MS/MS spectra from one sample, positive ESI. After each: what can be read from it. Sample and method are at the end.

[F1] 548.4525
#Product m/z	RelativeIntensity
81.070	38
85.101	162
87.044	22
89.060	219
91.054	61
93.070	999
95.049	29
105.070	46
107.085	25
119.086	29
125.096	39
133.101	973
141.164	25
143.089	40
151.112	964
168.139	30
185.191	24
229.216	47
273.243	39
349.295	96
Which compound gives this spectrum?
Tentative composition C30H62NO7+. This ion alone may not settle the call. RT 11.5 min.
Peaks:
349.295 C19H41O5+
229.216 C14H29O2+
151.112 C10H15O+
133.101 C10H13+
105.070 C8H9+
93.070 C7H9+
91.054 C7H7+
85.101 C6H13+

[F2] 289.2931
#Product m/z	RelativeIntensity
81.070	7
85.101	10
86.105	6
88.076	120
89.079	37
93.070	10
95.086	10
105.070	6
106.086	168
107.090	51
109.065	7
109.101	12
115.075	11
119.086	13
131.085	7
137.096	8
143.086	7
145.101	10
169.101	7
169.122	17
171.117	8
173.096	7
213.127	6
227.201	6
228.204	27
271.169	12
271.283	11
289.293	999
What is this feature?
Tentative composition C17H38NO2+. What was isolated is the M+1 isotope of that ion. RT 9.0 min.

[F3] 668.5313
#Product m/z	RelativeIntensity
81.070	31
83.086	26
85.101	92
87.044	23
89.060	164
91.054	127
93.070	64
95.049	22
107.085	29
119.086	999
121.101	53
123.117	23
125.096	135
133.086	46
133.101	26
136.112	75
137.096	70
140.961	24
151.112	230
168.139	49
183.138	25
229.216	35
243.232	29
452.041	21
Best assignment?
Tentative composition C35H74NO10+. This ion alone may not settle the call. RT 11.8 min.
Peaks:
168.139 C10H18NO+
151.112 C10H15O+
137.096 C9H13O+
136.112 C9H14N+
125.096 C8H13O+
121.101 C9H13+
119.086 C9H11+
93.070 C7H9+
91.054 C7H7+
85.101 C6H13+

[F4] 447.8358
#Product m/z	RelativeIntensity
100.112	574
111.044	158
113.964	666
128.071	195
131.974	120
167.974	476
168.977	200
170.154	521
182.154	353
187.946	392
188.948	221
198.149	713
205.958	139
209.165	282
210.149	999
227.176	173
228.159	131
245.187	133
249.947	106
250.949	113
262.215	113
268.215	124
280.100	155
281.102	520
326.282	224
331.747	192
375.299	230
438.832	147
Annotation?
Small ions: 170.154 C10H20NO+, 128.071 C6H10NO2+, 111.044 C6H7O2+, 100.112 C6H14N+. RT 6.9 min.

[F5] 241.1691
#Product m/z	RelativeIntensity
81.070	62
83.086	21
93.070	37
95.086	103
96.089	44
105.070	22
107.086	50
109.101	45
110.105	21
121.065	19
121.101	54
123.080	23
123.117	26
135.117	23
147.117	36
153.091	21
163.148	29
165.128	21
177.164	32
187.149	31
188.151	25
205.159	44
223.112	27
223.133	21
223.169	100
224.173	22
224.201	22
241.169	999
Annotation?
Small ions: 165.128 C11H17O+, 163.148 C12H19+, 147.117 C11H15+, 135.117 C10H15+, 123.117 C9H15+, 121.101 C9H13+, 109.101 C8H13+, 107.086 C8H11+, 105.070 C8H9+, 95.086 C7H11+, 93.070 C7H9+, 83.086 C6H11+, 81.070 C6H9+. RT 8.6 min.

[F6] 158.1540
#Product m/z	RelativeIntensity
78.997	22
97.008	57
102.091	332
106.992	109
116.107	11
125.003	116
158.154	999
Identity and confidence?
C9H20NO+; most likely C9H19NO as [M+H]+. No structure assigned. RT 8.3 min.
Peaks:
158.154 C9H20NO+ precursor
102.091 C5H12NO+ (C4H8 lost)

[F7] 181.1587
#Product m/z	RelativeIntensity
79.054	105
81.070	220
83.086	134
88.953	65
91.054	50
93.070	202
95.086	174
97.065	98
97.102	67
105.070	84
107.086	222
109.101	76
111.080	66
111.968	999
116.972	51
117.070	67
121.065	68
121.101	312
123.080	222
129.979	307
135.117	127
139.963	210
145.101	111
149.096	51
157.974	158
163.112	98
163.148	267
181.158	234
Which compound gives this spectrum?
The ion is C12H21O+. RT 6.8 min.
Peaks:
181.158 C12H21O+ precursor
163.148 C12H19+ (H2O lost)
135.117 C10H15+ (C2H6O lost)
123.080 C8H11O+ (C4H10 lost)
121.101 C9H13+ (C3H8O lost)
111.080 C7H11O+ (C5H10 lost)
109.101 C8H13+ (C4H8O lost)
107.086 C8H11+ (C4H10O lost)
97.102 C7H13+ (C5H8O lost)
97.065 C6H9O+ (C6H12 lost)
95.086 C7H11+ (C5H10O lost)
93.070 C7H9+ (C5H12O lost)
91.054 C7H7+ (C5H14O lost)
83.086 C6H11+ (C6H10O lost)
81.070 C6H9+
79.054 C6H7+

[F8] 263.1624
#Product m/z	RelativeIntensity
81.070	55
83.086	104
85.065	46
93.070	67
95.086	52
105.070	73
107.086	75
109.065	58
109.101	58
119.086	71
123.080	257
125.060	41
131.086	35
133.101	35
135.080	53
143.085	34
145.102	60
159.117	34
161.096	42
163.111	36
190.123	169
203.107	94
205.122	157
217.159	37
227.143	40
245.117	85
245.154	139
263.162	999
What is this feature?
Small ions: 163.111 C11H15O+, 159.117 C12H15+, 135.080 C9H11O+, 125.060 C7H9O2+, 123.080 C8H11O+, 109.101 C8H13+, 109.065 C7H9O+, 107.086 C8H11+, 95.086 C7H11+, 93.070 C7H9+, 85.065 C5H9O+, 83.086 C6H11+, 81.070 C6H9+. RT 7.2 min.

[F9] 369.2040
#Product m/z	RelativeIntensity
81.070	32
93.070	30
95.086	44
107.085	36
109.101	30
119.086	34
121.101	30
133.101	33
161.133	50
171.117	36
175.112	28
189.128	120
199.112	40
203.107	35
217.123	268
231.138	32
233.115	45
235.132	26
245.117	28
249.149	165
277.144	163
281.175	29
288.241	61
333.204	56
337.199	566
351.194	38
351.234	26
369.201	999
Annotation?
Small ions: 171.117 C13H15+, 161.133 C12H17+, 133.101 C10H13+, 121.101 C9H13+, 119.086 C9H11+, 109.101 C8H13+, 107.085 C8H11+, 95.086 C7H11+, 93.070 C7H9+, 81.070 C6H9+. RT 10.0 min.

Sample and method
Source given for the study: environmental samples
Acquired on: Q Exactive
Preparation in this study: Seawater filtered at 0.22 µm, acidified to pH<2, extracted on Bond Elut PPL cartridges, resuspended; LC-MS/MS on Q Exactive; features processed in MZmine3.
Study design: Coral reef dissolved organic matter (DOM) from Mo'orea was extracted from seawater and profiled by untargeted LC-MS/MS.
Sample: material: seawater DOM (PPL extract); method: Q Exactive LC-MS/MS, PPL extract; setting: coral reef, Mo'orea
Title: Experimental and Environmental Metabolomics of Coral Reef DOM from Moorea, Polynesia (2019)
